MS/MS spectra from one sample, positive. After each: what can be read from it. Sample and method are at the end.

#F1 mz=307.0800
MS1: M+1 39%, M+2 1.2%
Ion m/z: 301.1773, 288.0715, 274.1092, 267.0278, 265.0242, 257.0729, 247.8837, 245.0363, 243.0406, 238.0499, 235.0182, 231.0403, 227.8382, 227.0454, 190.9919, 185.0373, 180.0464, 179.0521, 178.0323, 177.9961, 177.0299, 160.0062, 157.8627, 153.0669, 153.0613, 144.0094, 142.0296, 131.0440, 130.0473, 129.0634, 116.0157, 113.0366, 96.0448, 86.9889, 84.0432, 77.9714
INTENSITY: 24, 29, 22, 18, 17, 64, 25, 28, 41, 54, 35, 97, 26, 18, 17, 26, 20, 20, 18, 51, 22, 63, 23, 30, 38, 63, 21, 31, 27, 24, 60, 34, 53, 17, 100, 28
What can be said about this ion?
Likely multiply charged ion. Another ion of the same compound would help confirm this. (p = 0.90). It comes off at 94 s. Collision energy 10.

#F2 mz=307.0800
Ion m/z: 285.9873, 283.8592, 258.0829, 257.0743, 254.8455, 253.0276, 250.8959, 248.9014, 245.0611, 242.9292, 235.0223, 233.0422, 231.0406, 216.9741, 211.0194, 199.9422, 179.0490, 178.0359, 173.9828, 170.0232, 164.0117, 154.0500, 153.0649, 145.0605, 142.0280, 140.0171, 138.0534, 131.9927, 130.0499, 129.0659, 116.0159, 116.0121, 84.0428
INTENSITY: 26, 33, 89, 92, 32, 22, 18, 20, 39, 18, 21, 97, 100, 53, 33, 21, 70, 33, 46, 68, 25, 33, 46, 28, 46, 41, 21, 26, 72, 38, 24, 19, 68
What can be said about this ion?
Likely multiply charged ion. Another ion of the same compound would help confirm this. (p = 0.90). It comes off at 97 s. Collision energy 10.

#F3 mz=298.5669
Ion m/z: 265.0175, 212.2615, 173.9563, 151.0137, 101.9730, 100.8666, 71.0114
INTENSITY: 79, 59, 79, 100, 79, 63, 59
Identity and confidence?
Likely multiply charged ion. Another ion of the same compound would help confirm this. (p = 0.90). It comes off at 93 s. Collision energy 10.

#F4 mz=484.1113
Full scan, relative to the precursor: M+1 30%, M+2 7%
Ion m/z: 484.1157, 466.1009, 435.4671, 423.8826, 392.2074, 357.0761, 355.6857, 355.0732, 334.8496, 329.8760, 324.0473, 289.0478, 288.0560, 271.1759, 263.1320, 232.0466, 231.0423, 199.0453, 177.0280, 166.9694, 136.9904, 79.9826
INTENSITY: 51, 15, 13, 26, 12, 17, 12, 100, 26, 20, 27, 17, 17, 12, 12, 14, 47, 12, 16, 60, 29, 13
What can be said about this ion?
Precursor loses H2O to 466.1009, C5H7NO3 to 355.0732. It comes off at 94 s. Collision energy 10.

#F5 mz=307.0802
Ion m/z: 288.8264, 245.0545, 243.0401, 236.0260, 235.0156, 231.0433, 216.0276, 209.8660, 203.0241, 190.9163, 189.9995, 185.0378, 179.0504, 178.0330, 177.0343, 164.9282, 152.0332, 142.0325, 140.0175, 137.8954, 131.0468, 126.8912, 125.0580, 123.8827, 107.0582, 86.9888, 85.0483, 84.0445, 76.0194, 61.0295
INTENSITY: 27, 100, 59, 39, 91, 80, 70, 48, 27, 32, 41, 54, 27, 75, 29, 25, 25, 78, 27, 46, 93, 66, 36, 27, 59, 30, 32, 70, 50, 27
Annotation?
Likely multiply charged ion. Another ion of the same compound would help confirm this. (p = 0.90). It comes off at 98 s. Collision energy 10.

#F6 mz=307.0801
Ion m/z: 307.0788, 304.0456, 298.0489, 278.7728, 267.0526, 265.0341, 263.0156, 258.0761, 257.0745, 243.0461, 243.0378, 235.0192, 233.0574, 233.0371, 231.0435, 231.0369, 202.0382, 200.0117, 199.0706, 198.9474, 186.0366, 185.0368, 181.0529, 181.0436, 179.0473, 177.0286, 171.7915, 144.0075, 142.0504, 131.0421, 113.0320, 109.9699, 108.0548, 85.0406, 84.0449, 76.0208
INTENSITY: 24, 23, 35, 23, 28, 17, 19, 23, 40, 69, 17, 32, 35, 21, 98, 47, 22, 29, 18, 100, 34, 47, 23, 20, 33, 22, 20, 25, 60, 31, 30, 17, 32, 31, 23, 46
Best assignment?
Likely multiply charged ion. Another ion of the same compound would help confirm this. (p = 0.90). It comes off at 95 s. Collision energy 10.

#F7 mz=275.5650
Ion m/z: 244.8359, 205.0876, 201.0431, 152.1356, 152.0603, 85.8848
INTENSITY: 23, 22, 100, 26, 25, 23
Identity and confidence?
Likely multiply charged ion. Another ion of the same compound would help confirm this. (p = 0.90). It comes off at 95 s. Collision energy 10.

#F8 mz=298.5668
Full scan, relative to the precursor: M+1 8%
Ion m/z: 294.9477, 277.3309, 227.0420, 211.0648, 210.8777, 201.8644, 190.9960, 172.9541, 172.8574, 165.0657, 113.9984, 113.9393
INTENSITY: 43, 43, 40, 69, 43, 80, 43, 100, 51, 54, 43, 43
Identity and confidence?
Likely multiply charged ion. Another ion of the same compound would help confirm this. (p = 0.90). It comes off at 94 s. Collision energy 10.

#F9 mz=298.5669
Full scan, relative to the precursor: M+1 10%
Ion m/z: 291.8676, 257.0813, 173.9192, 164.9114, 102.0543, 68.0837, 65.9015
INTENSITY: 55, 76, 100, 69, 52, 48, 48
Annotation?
Likely multiply charged ion. Another ion of the same compound would help confirm this. (p = 0.90). It comes off at 95 s. Collision energy 10.

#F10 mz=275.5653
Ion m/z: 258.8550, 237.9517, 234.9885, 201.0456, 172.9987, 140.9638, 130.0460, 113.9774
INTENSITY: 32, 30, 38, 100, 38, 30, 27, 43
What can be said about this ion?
Likely multiply charged ion. Another ion of the same compound would help confirm this. (p = 0.90). It comes off at 96 s. Collision energy 10.

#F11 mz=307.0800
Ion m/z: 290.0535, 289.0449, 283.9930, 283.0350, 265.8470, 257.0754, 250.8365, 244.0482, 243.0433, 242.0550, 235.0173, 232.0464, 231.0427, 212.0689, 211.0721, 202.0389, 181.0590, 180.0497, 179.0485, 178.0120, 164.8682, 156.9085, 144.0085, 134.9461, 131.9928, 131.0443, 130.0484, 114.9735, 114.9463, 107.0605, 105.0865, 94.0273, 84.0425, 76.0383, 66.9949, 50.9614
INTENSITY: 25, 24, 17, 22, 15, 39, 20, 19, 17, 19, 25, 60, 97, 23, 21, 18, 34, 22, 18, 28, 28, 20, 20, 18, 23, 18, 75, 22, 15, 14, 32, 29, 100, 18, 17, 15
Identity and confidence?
Likely multiply charged ion. Another ion of the same compound would help confirm this. (p = 0.90). It comes off at 96 s. Collision energy 10.

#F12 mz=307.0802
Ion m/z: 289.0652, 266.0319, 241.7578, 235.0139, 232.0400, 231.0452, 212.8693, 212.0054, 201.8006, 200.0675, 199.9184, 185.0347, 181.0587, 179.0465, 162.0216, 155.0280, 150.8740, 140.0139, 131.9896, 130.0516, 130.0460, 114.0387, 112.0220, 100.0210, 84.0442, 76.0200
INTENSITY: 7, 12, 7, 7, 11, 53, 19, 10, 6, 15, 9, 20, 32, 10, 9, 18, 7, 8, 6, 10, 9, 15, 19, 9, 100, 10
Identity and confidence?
Likely multiply charged ion. Another ion of the same compound would help confirm this. (p = 0.90). It comes off at 97 s. Collision energy 10.

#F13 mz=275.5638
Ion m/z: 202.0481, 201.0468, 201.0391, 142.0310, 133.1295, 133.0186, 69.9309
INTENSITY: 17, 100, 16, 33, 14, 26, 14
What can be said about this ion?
Likely multiply charged ion. Another ion of the same compound would help confirm this. (p = 0.90). It comes off at 94 s. Collision energy 10.

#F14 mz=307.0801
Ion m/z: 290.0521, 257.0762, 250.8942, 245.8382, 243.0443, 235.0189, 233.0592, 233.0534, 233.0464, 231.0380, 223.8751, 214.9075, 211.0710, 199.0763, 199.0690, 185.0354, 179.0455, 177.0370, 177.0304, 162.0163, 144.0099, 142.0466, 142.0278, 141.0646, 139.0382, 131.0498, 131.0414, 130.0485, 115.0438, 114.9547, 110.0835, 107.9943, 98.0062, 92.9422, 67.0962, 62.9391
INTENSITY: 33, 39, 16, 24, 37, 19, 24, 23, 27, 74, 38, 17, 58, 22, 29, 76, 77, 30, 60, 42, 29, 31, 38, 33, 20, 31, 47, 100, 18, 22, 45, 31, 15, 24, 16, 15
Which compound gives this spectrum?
Likely multiply charged ion. Another ion of the same compound would help confirm this. (p = 0.90). It comes off at 96 s. Collision energy 10.

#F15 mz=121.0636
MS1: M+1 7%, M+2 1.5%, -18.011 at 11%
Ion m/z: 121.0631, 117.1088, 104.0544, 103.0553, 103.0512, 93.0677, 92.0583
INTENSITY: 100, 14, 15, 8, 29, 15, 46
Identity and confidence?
Best ion formula, uncertain: C8H9O+. It comes off at 92 s. Collision energy 10.

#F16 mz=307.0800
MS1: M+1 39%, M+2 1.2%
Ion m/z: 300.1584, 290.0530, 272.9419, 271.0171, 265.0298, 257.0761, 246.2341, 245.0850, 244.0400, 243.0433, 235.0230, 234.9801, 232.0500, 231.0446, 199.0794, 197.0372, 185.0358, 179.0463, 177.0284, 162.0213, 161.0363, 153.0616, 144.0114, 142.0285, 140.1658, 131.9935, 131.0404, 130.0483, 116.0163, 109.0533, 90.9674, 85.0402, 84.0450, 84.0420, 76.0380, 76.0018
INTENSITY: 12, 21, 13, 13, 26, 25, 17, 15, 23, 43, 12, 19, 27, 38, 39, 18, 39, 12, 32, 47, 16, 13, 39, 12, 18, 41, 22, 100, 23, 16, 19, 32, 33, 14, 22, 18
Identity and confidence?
Likely multiply charged ion. Another ion of the same compound would help confirm this. (p = 0.90). It comes off at 93 s. Collision energy 10.

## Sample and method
Acquired on: Waters SYNAPT G2-S
